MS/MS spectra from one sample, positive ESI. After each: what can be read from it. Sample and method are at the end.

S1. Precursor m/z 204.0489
103.0553 2
104.0621 3
123.0536 2
145.9306 2
158.1195 2
161.9493 2
170.1223 1
184.9970 1
186.9823 1
187.0217 54 C8H8FO2S+ loss of NH3
187.0764 2
187.0947 2
188.0225 3
189.0145 3
200.9782 2
204.0498 100 C8H11FNO2S+ (precursor)
Assignment: The ion is C8H11FNO2S+. Likely class: Benzene and substituted derivatives. A better scan would help confirm this. Retention time: 2.0 min.

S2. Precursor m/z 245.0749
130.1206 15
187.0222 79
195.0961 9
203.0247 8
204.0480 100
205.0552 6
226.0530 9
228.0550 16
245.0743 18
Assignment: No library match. Formula candidates: C13H13N2OS+, score 0.89. If right, neutral C13H12N2OS, [M+H]+. Under C13H13N2OS+: fragments: 204.0480 C11H10NOS+, 187.0222 C11H7OS+. Retention time: 2.0 min.

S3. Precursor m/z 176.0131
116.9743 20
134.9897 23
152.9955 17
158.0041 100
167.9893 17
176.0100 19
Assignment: Likely iron adduct ion: FeC5H12O3+. A better scan would help confirm this. Retention time: 2.3 min.

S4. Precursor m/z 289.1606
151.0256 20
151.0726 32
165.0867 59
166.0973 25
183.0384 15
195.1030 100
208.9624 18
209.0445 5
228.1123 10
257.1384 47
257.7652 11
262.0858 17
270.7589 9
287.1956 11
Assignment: The ion is C10H21N6O4+. A better scan would help confirm this. Much of the strong signal is not assigned to this ion. Retention time: 2.3 min.

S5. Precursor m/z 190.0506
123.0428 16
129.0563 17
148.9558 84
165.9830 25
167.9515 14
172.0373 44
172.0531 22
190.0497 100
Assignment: Best ion formula, uncertain: C10H8NO3+. A better scan would help confirm this. Retention time: 2.5 min.

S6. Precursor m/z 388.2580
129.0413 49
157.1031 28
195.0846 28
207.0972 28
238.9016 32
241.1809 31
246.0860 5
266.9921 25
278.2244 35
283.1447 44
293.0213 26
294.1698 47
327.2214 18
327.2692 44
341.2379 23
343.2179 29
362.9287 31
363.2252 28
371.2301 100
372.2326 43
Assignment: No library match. Formula candidates: C20H35N3NaO3+, score 0.11. Mass differences fit NH3 to 371.2301. Retention time: 2.5 min.

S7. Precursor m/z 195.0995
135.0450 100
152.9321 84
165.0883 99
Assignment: Best ion formula, uncertain: C9H16NaO3+. A better scan would help confirm this. Retention time: 2.6 min.

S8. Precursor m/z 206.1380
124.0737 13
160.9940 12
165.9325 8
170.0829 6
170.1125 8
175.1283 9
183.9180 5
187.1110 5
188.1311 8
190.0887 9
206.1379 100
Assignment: The ion is C9H20NO4+. A better scan would help confirm this. Retention time: 2.6 min.

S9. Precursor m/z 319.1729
99.0827 15
127.0766 10
149.0272 10
163.0726 100 C6H7N6+
164.0859 16
181.0821 15 C5H13N2O5+
195.0992 48 C9H13N3O2+•
207.0932 3
223.9878 17
225.1092 46 C8H13N6O2+ loss of C3H10O3
239.1199 8
240.9084 3
258.0641 17
287.1090 17
287.1432 33
297.0237 14
302.1618 12
Assignment: Ion C11H23N6O5+, likely [M+H]+ of C11H22N6O5; structure open. A better scan would help confirm this. Retention time: 2.7 min.
Structure candidates for C11H22N6O5 [M+H]+, most likely first: COCN(CO)c1nc(NCO)nc(N(COC)COC)n1, p=0.15; COCNc1nc(N(CO)COC)nc(N(CO)COC)n1, p=0.08; COCN(CO)c1nc(N(C)CO)nc(N(COC)OC)n1, p=0.03; something else, p=0.74

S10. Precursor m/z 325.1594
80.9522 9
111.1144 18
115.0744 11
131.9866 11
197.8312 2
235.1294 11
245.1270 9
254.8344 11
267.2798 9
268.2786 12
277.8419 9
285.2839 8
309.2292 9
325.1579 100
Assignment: Best ion formula, uncertain: C11H22N6NaO4+. This ion alone may not settle the call. Retention time: 2.7 min.

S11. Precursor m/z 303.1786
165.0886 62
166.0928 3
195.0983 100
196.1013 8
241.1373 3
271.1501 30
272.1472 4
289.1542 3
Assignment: The ion is C11H23N6O4+. Retention time: 2.7 min.

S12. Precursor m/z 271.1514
117.0784 6
152.9119 4
165.0875 70 C6H9N6+
166.0851 4
177.0851 4
195.0997 100 C7H11N6O+ loss of C3H8O2
196.1007 9
201.1083 2
232.9492 4
241.1446 8
243.1397 5
250.0119 4
253.9365 4
254.9496 2
Assignment: Best ion formula, uncertain: C10H19N6O3+. This ion alone may not settle the call. Retention time: 2.8 min.

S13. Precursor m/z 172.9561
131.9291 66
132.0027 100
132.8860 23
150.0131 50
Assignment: Reads as inorganic or metal-containing ion. A better scan would help confirm this. Retention time: 2.8 min.

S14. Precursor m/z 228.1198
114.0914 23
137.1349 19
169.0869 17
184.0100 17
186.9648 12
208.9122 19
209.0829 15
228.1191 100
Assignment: Best ion formula, uncertain: C9H19NNaO4+. This ion alone may not settle the call. Retention time: 2.9 min.

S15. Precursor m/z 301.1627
101.0579 6
123.0466 4
123.1165 5
163.0720 100
164.0733 7
165.0873 12
166.0979 5 C8H12N3O+
177.0901 13 C9H11N3O+•
195.0997 29 C7H11N6O+
196.1016 4
197.1130 5
205.1320 5
207.0967 9
209.1183 6
216.0712 6 C6H10N5O4+ loss of C5H11N
225.0715 5
225.1096 61 C8H13N6O2+ loss of C3H8O2
226.1193 6 C10H16N3O3+ loss of CH5N3O
239.1259 34 C9H15N6O2+ loss of C2H6O2
241.0908 5
241.1424 4
272.1598 4
Assignment: Ion C11H21N6O4+, likely [M+H]+ of C11H20N6O4; structure open. Retention time: 3.0 min.

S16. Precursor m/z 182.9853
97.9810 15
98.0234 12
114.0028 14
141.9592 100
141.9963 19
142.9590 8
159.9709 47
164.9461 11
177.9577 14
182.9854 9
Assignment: Reads as inorganic or metal-containing ion. A better scan would help confirm this. Retention time: 3.0 min.

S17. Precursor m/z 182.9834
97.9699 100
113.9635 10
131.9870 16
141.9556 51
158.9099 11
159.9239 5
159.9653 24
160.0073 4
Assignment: Reads as inorganic or metal-containing ion. Retention time: 3.1 min.

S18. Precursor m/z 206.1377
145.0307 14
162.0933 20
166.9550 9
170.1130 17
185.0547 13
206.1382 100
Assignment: The ion is C9H20NO4+. A better scan would help confirm this. Retention time: 3.1 min.

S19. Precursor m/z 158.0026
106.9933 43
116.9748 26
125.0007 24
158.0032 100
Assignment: Reads as inorganic or metal-containing ion. A better scan would help confirm this. Retention time: 3.1 min.

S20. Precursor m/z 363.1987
163.0718 84
164.0772 14
165.0854 6
165.1040 6
166.9718 6
177.0875 8
193.0929 6 C5H13N4O4+
195.0938 5
208.1016 5
224.0532 7
225.1073 95 C7H17N2O6+
225.1637 6
226.1092 10
239.1305 10
240.1278 12
241.1385 17 C8H21N2O6+
269.1276 7
271.1504 34 C10H19N6O3+ loss of C3H8O3
301.1609 100 C11H21N6O4+ loss of C2H6O2
302.1599 34 C12H22N4O5+•
323.1547 6
331.1765 12
Assignment: Ion C13H27N6O6+, likely [M+H]+ of C13H26N6O6; structure open. Retention time: 3.2 min.
Structure candidates for C13H26N6O6 [M+H]+, most likely first: COCN(CO)c1nc(N(CO)COC)nc(N(COC)COC)n1, p=0.51; COCN(COC)c1nc(N(CO)CO)nc(N(COC)COC)n1, p=0.08; something else, p=0.41

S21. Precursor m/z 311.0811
92.0457 1
108.0414 3
124.0107 1
156.0119 11 C6H6NO2S+ (piece *S(=O)(=O)c1ccc(N)cc1)
156.0771 12 C6H10N3O2+ (piece *Nc1cc(OC)nc(OC)n1)
157.0771 2
158.0582 1
161.1342 1
173.0576 1 C9H7N3O+•
184.9412 1
188.0810 1 C10H10N3O+
196.9081 1
218.0207 2
219.0208 1 C10H7N2O2S+ loss of C2H8N2O2
230.0802 2 C11H10N4O2+•
232.0881 1
245.1086 5
252.8172 1
277.9142 1
286.9387 1
294.2101 1
311.0822 100 C12H15N4O4S+ (precursor)
Assignment: [M+H]+ of C12H14N4O4S, probably Sulfadimethoxine, COc1cc(NS(=O)(=O)c2ccc(N)cc2)nc(OC)n1. Retention time: 3.3 min.
Structure candidates for C12H14N4O4S [M+H]+, most likely first: Sulfadimethoxine, COc1cc(NS(=O)(=O)c2ccc(N)cc2)nc(OC)n1, p=0.74; sulphamoprine, COc1cc(OC)nc(NS(=O)(=O)c2ccc(N)cc2)n1, p=0.09; Sulfadoxine, COc1ncnc(NS(=O)(=O)c2ccc(N)cc2)c1OC, p=0.05; something else, p=0.12

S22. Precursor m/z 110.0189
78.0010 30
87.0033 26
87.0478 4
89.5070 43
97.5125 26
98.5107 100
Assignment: Likely magnesium adduct ion: MgC2H7O2Na+. A better scan would help confirm this. Retention time: 3.3 min.

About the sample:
Organism: Homo sapiens
Acquired on: maXis
Clinical group: healthy, caries free
Method: C18 reverse phase, ESI positive, maXis
Material: saliva
Dentition stage: Mixed
Extract: methanol-water (4:1)
Title: Children Saliva
Keywords: Saliva Childhood Caries Health
Accession: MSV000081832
